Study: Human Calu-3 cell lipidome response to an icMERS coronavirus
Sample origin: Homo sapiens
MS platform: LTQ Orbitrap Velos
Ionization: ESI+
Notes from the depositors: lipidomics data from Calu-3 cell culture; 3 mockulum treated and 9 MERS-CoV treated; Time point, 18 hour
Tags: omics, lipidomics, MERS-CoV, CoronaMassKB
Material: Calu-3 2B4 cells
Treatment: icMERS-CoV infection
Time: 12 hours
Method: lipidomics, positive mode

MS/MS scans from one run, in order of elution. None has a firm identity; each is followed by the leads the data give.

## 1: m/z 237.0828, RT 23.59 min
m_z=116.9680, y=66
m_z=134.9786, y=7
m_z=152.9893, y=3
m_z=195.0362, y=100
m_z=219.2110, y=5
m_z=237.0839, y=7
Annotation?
Probably not a sample metabolite as such: calcium adduct ion, CaC8H21O3S+. Confidence 0.93.

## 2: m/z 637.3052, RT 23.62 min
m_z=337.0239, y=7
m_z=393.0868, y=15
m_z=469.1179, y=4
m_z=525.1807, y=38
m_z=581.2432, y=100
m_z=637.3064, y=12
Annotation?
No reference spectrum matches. Formula candidates: C29H49O15+ (92% of fragment height). Top candidate: [M+H]+ of C29H48O15. If C29H49O15+: peaks explained: 581.2432 C25H41O15+, 525.1807 C21H33O15+, 469.1179 C17H25O15+, 393.0868 C11H21O15+, 337.0239 C7H13O15+. Neutral losses: C4H8 to 581.2432.

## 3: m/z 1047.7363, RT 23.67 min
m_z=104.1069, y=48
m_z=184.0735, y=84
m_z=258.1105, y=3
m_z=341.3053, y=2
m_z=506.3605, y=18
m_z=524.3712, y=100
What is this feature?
Composition C52H109N2O14P2+; not identified further. Likely class: Glycerophospholipids. Confidence 0.99.
Peak assignments: 104.1069 C5H14NO+; 184.0735 C5H15NO4P+; 506.3605 C26H53NO6P+

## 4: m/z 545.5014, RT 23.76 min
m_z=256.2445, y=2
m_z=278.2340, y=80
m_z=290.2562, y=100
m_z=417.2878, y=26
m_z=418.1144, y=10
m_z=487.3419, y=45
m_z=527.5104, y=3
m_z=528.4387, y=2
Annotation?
Best ion formula, uncertain: C33H66N2NaO2+. This ion alone may not settle the call.

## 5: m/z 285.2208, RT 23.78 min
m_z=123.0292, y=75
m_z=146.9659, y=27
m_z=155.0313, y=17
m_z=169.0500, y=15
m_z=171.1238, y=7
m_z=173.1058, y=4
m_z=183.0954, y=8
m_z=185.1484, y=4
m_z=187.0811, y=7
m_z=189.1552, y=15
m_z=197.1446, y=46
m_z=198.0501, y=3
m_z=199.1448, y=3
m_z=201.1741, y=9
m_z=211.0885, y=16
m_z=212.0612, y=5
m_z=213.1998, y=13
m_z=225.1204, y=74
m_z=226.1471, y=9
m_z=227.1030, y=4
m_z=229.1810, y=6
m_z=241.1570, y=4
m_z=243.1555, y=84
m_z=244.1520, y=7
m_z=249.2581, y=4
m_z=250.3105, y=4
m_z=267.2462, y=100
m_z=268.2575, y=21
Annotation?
Composition C20H29O+; not identified further. This scan alone may not settle the call. Much of the strong signal is not assigned to this ion.

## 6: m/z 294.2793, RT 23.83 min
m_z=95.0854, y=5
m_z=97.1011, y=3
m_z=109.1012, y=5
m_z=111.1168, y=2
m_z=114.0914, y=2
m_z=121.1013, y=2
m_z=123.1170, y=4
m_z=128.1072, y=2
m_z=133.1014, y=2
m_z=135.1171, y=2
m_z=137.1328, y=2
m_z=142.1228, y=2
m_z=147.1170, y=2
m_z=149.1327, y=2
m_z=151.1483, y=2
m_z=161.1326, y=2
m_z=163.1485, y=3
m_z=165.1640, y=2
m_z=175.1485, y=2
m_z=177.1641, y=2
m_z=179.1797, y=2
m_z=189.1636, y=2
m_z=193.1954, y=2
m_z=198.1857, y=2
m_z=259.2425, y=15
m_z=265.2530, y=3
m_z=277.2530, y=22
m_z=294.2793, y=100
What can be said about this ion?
Probably FA 19:2 amide, C19H35NO, as [M+H]+. Confidence 0.76.
Peak assignments: 95.0854 C7H11+; 97.1011 C7H13+; 109.1012 C8H13+; 111.1168 C8H15+; 114.0914 C6H12NO+; 121.1013 C9H13+; 123.1170 C9H15+; 128.1072 C7H14NO+; 133.1014 C10H13+; 135.1171 C10H15+; 137.1328 C10H17+; 142.1228 C8H16NO+; 147.1170 C11H15+; 149.1327 C11H17+; 151.1483 C11H19+; 161.1326 C12H17+; 163.1485 C12H19+; 165.1640 C12H21+; 177.1641 C13H21+; 179.1797 C13H23+; 193.1954 C14H25+; 198.1857 C12H24NO+; 259.2425 C19H31+; 265.2530 C18H33O+; 277.2530 C19H33O+; 294.2793 C19H36NO+ (precursor)

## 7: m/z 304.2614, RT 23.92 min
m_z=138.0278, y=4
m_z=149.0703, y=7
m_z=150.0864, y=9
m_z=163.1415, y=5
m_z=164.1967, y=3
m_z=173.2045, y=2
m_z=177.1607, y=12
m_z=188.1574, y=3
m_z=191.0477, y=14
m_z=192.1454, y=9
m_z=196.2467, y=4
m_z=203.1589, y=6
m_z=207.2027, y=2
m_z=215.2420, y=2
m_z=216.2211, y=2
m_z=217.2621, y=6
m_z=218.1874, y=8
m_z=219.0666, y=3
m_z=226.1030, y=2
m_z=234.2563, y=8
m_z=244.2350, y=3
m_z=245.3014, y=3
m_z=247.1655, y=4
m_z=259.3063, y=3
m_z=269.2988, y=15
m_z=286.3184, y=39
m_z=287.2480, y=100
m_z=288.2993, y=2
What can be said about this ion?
Composition C18H35NNaO+; not identified further. This ion alone may not settle the call. Much of the strong signal is not assigned to this ion.

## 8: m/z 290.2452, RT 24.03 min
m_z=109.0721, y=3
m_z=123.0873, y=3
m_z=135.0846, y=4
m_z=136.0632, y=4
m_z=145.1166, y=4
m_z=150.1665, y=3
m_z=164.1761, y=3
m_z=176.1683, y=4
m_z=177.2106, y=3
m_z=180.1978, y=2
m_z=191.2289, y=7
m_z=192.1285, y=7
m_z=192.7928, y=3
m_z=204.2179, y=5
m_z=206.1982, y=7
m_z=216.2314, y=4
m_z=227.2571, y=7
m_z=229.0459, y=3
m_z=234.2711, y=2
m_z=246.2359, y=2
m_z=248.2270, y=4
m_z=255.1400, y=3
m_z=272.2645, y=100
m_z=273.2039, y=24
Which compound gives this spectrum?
Best ion formula, uncertain: C17H33NNaO+. This ion alone may not settle the call. Much of the strong signal is not assigned to this ion.

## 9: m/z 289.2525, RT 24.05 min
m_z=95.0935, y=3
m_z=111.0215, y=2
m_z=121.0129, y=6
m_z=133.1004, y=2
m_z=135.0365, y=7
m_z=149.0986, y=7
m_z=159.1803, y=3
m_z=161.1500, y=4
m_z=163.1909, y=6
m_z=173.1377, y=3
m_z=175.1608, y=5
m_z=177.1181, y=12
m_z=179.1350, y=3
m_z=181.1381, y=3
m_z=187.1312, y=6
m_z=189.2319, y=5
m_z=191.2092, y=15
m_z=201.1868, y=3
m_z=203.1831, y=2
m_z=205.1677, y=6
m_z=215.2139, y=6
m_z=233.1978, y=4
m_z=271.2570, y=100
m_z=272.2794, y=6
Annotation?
Composition C20H33O+; not identified further. This scan alone may not settle the call. Much of the strong signal is not assigned to this ion.

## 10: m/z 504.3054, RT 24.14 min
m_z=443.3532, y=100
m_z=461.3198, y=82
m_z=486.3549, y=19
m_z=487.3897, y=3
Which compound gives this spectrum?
Composition C23H48NNaO7P+; not identified further. This scan alone may not settle the call. Much of the strong signal is not assigned to this ion.

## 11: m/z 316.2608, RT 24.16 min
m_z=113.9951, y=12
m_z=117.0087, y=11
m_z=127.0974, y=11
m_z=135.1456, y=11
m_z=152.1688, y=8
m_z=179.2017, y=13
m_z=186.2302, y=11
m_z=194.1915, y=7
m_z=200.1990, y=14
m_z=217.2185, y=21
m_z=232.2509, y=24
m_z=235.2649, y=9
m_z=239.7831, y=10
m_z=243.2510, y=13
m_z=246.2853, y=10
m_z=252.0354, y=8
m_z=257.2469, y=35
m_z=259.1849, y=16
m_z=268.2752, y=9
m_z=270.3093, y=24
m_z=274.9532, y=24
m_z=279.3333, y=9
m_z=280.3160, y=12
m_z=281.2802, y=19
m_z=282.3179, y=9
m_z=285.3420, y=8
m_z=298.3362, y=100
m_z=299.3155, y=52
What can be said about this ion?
Best ion formula, uncertain: C19H35NNaO+. This ion alone may not settle the call. Much of the strong signal is not assigned to this ion.

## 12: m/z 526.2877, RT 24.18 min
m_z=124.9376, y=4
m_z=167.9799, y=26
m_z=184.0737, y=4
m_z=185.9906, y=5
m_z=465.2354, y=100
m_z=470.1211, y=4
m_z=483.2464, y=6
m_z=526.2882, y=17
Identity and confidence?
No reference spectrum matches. Formula candidates: C27H41N3NaO6+ (87% of fragment height).

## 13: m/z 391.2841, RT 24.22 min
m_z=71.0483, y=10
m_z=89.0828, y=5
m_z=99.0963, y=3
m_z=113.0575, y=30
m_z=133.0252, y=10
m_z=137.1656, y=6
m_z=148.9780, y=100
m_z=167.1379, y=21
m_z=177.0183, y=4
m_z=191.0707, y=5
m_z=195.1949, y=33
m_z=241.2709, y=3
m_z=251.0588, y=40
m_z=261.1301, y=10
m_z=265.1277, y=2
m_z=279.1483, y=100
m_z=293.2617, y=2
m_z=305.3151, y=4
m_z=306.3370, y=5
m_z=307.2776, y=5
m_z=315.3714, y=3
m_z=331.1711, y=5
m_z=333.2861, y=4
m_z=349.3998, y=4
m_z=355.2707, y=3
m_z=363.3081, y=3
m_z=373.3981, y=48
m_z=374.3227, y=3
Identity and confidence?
Best ion formula, uncertain: C24H39O4+. Much of the strong signal is not assigned to this ion.

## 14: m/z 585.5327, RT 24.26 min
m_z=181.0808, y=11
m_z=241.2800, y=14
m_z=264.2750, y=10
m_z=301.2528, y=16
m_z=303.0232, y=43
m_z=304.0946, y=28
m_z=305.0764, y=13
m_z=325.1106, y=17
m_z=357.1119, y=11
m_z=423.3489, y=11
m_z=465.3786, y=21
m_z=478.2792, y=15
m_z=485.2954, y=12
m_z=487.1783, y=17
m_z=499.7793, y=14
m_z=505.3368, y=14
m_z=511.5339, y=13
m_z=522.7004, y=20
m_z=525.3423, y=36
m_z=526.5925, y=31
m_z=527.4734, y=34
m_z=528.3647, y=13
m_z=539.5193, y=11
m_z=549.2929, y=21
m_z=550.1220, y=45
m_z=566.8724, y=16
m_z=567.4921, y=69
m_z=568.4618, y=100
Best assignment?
Composition C36H70N2NaO2+; not identified further. This ion alone may not settle the call. Much of the strong signal is not assigned to this ion.

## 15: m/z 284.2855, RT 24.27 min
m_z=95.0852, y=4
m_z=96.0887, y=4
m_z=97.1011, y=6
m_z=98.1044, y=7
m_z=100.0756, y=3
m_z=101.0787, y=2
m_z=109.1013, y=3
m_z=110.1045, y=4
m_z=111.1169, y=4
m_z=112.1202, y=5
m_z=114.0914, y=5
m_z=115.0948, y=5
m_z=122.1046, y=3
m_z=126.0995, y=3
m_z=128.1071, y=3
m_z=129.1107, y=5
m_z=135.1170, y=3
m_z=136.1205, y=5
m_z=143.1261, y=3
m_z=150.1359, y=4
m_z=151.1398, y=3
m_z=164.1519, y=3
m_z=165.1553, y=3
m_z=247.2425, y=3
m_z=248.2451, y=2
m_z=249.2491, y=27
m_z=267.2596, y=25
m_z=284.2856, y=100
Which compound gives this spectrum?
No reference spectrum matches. No confident formula. Neutral losses: NH3 to 267.2596, H2O + NH3 to 249.2491.

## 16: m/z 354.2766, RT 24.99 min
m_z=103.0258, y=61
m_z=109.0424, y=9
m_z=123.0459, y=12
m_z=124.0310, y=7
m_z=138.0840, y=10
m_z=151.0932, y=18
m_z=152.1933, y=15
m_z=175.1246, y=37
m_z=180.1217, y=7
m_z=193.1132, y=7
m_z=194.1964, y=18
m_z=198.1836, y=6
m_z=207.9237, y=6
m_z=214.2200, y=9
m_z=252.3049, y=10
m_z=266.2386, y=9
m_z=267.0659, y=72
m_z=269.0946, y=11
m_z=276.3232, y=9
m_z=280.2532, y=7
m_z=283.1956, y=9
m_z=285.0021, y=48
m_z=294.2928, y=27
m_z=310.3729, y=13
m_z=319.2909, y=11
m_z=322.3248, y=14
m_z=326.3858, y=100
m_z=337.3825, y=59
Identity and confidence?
Composition C22H37NNaO+; not identified further. This ion alone may not settle the call.

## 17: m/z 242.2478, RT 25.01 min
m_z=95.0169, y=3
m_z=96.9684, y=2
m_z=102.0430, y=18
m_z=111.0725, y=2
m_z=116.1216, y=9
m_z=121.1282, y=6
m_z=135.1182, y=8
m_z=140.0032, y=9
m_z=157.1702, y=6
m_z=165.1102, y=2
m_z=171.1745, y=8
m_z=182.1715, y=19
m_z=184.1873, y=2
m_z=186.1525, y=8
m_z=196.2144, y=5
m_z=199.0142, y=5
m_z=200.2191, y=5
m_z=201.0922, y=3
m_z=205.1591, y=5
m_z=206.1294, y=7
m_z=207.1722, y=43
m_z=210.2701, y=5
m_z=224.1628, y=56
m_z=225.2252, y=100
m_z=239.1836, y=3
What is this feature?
Best ion formula, uncertain: C15H32NO+.

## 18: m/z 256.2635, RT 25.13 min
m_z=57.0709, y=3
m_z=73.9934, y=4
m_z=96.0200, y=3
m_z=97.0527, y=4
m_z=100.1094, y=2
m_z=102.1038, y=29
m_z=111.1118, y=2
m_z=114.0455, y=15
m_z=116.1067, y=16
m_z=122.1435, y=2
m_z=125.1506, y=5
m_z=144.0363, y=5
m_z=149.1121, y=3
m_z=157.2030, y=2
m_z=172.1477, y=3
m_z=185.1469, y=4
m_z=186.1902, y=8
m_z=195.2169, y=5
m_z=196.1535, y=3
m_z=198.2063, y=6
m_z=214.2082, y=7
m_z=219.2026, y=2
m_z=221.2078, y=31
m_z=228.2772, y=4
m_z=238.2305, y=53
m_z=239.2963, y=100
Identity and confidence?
Best ion formula, uncertain: C16H34NO+.

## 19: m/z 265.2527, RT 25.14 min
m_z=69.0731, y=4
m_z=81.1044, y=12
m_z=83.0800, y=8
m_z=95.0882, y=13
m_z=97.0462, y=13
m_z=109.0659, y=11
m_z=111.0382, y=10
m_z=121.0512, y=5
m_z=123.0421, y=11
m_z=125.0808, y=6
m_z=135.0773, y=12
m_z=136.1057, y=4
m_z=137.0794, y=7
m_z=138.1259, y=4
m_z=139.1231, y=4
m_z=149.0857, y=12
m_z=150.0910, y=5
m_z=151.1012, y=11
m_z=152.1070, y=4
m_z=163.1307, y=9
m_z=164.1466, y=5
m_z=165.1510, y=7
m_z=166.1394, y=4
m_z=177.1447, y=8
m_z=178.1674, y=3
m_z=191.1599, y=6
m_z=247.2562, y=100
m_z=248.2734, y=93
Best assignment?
Composition C18H33O+; not identified further. This scan alone may not settle the call. Much of the strong signal is not assigned to this ion.
